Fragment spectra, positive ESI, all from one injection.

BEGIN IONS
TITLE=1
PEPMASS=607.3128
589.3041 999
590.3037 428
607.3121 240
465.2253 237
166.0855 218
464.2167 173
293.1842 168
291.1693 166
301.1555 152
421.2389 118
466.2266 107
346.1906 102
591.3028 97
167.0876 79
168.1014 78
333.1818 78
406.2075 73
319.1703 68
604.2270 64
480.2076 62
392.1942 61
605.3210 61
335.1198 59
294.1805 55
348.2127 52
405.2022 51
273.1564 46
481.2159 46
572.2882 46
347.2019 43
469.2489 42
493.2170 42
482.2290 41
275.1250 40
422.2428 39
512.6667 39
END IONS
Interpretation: C33H43N4O7+; most likely C33H42N4O7 as [M+H]+. No structure assigned. Likely class: Tetrapyrroles and derivatives. (p = 0.94). RT 4.2 min.
Peaks: m/z 607.3121 C33H43N4O7+ precursor | m/z 482.2290 C31H32NO4+ | m/z 481.2159 C28H33O7+ | m/z 480.2076 C26H30N3O6+ | m/z 465.2253 C28H33O6+ | m/z 421.2389 C21H33N4O5+ | m/z 406.2075 C24H28N3O3+ | m/z 392.1942 C23H26N3O3+ | m/z 347.2019 C17H31O7+ | m/z 346.1906 C22H24N3O+ | m/z 335.1198 C16H19N2O6+ | m/z 333.1818 C23H25O2+ | m/z 301.1555 C22H21O+ | m/z 293.1842 C16H25N2O3+ | m/z 291.1693 C16H23N2O3+ | m/z 273.1564 C16H21N2O2+ | m/z 168.1014 C9H14NO2+ | m/z 166.0855 C9H12NO2+

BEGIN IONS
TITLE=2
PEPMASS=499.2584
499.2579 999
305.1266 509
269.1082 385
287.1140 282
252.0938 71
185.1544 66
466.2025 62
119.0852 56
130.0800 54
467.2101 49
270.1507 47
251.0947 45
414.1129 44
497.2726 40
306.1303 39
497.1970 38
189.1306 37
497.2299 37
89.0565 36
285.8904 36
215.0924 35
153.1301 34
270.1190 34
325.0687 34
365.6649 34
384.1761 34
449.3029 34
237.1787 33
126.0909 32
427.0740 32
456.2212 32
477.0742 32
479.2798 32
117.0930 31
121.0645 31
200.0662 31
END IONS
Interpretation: Low-mass fragments fit 121.0645 C8H9O+, 119.0852 C9H11+. RT 4.1 min.

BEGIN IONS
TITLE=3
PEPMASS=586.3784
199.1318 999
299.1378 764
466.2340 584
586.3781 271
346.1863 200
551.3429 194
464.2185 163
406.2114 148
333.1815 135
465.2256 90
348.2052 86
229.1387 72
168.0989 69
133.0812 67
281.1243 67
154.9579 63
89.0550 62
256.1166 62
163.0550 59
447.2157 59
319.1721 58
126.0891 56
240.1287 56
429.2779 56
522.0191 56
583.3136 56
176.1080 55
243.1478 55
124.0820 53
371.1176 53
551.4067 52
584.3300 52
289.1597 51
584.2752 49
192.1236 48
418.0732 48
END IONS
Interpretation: Best ion formula, uncertain: C27H56NO12+. This scan alone may not settle the call. RT 4.1 min.

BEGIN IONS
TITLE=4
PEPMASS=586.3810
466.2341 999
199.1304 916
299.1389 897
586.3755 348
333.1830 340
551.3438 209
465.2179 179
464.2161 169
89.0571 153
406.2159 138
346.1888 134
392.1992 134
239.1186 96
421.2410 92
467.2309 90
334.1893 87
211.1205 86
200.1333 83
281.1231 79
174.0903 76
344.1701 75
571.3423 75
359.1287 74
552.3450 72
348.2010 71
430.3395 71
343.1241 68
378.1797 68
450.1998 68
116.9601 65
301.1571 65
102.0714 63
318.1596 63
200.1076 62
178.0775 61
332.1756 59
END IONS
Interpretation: Best ion formula, uncertain: C27H56NO12+. This scan alone may not settle the call. RT 4.1 min.

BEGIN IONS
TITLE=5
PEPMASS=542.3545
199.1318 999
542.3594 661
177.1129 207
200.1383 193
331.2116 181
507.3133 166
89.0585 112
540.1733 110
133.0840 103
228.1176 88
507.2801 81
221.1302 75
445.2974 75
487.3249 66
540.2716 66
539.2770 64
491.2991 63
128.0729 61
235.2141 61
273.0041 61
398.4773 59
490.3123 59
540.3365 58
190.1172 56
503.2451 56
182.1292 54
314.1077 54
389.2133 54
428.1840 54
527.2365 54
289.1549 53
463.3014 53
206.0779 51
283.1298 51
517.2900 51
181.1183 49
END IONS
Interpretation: Losses from the precursor: H2O + NH3 to 507.3133. Low-mass fragments fit 89.0585 C4H9O2+. RT 4.0 min.

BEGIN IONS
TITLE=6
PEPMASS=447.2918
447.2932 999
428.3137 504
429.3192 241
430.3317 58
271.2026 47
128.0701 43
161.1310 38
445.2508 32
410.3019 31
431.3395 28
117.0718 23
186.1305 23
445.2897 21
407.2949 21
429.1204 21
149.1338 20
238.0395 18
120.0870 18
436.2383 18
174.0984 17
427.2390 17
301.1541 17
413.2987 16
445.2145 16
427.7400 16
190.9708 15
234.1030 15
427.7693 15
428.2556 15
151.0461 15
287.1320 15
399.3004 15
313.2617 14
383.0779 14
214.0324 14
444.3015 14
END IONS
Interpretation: Best ion formula, uncertain: C21H44NaO8+. This ion alone may not settle the call. RT 4.0 min.

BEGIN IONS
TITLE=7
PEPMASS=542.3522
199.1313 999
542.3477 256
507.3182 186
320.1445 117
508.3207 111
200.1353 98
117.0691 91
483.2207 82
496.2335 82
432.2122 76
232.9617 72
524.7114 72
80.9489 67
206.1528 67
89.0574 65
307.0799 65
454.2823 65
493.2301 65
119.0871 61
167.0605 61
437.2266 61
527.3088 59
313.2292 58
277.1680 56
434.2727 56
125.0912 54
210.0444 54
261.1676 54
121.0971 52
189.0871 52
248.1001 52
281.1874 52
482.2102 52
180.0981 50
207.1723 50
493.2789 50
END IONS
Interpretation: Best ion formula, uncertain: C25H52NO11+. This scan alone may not settle the call. (p = 0.81). RT 4.1 min.
Peaks: m/z 542.3477 C25H52NO11+ precursor | m/z 281.1874 C20H25O+ | m/z 261.1676 C13H25O5+ | m/z 207.1723 C14H23O+ | m/z 206.1528 C13H20NO+ | m/z 199.1313 C11H19O3+ | m/z 117.0691 C9H9+

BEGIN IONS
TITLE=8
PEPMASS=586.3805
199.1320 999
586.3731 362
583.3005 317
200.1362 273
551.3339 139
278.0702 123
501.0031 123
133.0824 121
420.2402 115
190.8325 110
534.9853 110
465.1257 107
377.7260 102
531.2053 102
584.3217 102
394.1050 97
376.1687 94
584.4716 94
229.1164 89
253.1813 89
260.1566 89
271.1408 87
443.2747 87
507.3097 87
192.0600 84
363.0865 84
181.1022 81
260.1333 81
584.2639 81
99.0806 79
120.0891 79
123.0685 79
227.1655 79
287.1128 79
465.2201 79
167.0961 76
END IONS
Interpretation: Best ion formula, uncertain: C27H56NO12+. This scan alone may not settle the call. RT 4.1 min.

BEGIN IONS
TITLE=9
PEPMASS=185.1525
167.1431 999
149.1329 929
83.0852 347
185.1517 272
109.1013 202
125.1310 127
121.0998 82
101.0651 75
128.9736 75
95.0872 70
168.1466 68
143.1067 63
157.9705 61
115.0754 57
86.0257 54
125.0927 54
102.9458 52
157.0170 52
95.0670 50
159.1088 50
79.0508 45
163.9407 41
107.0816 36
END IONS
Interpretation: [M+H]+ of C11H20O2; best candidate, uncertain: delta-Undecalactone, CCCCCCC1CCCC(=O)O1. This scan alone may not settle the call. (p = 0.54). RT 4.1 min.
Peaks: m/z 185.1517 C11H21O2+ precursor | m/z 167.1431 C11H19O+ (H2O lost) | m/z 143.1067 C8H15O2+ (C3H6 lost) | m/z 125.1310 C9H17+ (C2H4O2 lost) | m/z 121.0998 C9H13+ (C2H8O2 lost) | m/z 115.0754 C6H11O2+ (C5H10 lost) | m/z 109.1013 C8H13+ (C3H8O2 lost) | m/z 83.0852 C6H11+
Possible structures for C11H20O2 [M+H]+ (probability): 0.54 delta-Undecalactone, CCCCCCC1CCCC(=O)O1 | 0.14 CCCCCCC1(C)CCC(=O)O1 | 0.05 5-Hexyl-4-methyldihydrofuran-2(3H)-one, CCCCCCC1OC(=O)CC1C | 0.27 none of these

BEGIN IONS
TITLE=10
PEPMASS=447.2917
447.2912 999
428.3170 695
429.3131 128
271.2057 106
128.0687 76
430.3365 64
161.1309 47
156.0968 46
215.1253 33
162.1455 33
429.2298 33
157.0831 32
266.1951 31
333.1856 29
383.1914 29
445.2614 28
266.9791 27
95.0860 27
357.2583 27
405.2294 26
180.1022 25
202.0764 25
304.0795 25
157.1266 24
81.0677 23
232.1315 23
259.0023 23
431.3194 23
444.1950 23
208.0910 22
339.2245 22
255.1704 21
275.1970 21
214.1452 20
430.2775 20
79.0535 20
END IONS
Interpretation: Best ion formula, uncertain: C21H44NaO8+. This ion alone may not settle the call. RT 4.1 min.

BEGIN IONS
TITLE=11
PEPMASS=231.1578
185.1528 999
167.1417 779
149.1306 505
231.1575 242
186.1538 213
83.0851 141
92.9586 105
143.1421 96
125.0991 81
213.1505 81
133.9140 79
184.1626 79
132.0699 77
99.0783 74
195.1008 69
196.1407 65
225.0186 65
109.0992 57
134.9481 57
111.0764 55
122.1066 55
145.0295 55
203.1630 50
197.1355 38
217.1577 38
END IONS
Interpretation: C12H23O4+; most likely C12H22O4 as [M+H]+. No structure assigned. (p = 0.73). RT 4.1 min.
Peaks: m/z 231.1575 C12H23O4+ precursor | m/z 203.1630 C11H23O3+ (CO lost) | m/z 185.1528 C11H21O2+ (CH2O2 lost) | m/z 167.1417 C11H19O+ (CH2O2 + H2O lost) | m/z 149.1306 C11H17+ (CH6O4 lost) | m/z 143.1421 C9H19O+ (C3H4O3 lost) | m/z 109.0992 C8H13+ | m/z 83.0851 C6H11+

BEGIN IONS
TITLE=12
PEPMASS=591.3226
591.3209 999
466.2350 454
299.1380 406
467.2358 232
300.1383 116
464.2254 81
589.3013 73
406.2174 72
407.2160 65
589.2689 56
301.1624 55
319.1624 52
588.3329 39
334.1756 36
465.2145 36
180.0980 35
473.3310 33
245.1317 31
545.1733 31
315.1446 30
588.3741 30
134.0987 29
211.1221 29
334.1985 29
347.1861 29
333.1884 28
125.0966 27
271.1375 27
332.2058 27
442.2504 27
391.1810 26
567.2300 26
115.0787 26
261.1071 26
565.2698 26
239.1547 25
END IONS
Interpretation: Best ion formula, uncertain: C29H52O10P+. This scan alone may not settle the call. RT 4.1 min.

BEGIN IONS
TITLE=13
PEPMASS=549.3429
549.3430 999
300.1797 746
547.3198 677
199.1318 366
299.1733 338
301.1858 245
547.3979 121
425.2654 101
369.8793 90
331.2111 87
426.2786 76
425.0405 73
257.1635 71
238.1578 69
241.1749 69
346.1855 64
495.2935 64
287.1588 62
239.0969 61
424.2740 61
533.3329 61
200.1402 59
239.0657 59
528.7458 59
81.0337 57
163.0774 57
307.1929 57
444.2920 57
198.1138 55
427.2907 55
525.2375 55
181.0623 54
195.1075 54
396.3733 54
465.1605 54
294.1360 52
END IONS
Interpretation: C32H45N4O4+; most likely C32H44N4O4 as [M+H]+. No structure assigned. This scan alone may not settle the call. (p = 0.87). RT 4.1 min.
Peaks: m/z 549.3430 C32H45N4O4+ precursor | m/z 495.2935 C28H39N4O4+ (C4H6 lost) | m/z 427.2907 C26H39N2O3+ | m/z 426.2786 C30H36NO+ | m/z 425.2654 C27H37O4+ | m/z 424.2740 C29H34N3+ | m/z 331.2111 C18H27N4O2+ | m/z 299.1733 C18H23N2O2+ | m/z 257.1635 C16H21N2O+ | m/z 238.1578 C17H20N+ | m/z 199.1318 C11H19O3+ | m/z 195.1075 C5H15N4O4+ | m/z 81.0337 C5H5O+

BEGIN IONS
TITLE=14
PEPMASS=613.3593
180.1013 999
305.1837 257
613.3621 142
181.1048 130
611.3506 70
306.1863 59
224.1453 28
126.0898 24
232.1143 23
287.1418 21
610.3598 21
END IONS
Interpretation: Best ion formula, uncertain: C33H49N4O7+. (p = 0.70). RT 4.1 min.
Peaks: m/z 613.3621 C33H49N4O7+ precursor | m/z 305.1837 C17H25N2O3+ | m/z 180.1013 C10H14NO2+

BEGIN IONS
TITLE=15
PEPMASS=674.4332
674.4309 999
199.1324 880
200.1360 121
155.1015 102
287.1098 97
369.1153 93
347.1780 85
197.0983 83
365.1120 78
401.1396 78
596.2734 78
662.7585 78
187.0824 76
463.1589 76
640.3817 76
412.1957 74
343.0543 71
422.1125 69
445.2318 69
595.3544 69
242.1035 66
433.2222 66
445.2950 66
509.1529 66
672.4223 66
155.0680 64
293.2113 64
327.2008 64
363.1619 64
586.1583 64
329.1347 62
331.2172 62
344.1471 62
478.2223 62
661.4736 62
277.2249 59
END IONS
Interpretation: Best ion formula, uncertain: C31H64NO14+. This scan alone may not settle the call. (p = 0.79). RT 4.2 min.
Peaks: m/z 674.4309 C31H64NO14+ precursor | m/z 640.3817 C30H58NO13+ (CH6O lost) | m/z 433.2222 C17H37O12+ | m/z 369.1153 C17H21O9+ | m/z 363.1619 C16H27O9+ | m/z 347.1780 C27H23+ | m/z 344.1471 C19H22NO5+ | m/z 329.1347 C19H21O5+ | m/z 327.2008 C14H31O8+ | m/z 287.1098 C13H19O7+ | m/z 199.1324 C11H19O3+ | m/z 155.0680 C8H11O3+

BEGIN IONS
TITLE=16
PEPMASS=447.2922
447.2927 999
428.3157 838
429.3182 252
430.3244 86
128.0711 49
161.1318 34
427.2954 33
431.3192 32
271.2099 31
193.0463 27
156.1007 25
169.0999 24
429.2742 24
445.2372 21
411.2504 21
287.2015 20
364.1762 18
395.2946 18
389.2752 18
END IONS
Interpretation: Best ion formula, uncertain: C21H44NaO8+. This ion alone may not settle the call. RT 4.0 min.

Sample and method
Species: Homo sapiens
Acquired on: maXis
Study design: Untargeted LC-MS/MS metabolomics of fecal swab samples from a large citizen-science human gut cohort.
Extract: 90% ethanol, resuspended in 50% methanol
Material: feces
Title: AmericanGut3K dataset
Tags: Fecal
Repository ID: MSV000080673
